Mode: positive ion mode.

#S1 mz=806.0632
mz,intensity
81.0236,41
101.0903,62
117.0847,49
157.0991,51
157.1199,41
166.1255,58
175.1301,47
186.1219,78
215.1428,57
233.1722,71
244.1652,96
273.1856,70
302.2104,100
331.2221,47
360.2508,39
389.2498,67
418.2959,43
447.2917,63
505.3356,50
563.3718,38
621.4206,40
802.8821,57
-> No confident match or formula. Elutes at 374 s.

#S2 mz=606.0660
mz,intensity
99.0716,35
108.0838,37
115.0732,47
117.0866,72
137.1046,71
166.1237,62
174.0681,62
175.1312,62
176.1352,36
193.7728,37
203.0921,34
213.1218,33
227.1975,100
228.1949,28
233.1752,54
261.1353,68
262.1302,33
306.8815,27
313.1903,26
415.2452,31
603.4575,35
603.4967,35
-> Low-mass fragments fit 166.1237 C10H16NO+. Elutes at 416 s.

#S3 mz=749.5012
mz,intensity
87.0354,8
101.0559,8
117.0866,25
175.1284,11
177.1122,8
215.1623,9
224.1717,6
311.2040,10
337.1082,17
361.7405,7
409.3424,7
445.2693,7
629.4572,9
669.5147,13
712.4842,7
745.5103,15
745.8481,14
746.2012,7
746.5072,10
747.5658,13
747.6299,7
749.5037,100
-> Best ion formula, uncertain: C41H75NaO8P+. Another ion of the same compound would help confirm this. Elutes at 370 s.

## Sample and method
Organism or sample type: Homo sapiens
Mass spectrometer: maXis
Study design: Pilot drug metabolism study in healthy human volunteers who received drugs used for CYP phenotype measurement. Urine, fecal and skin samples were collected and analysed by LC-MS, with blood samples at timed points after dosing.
Sample: clinical group: healthy; material: skin
Dataset: DrugMetabolism
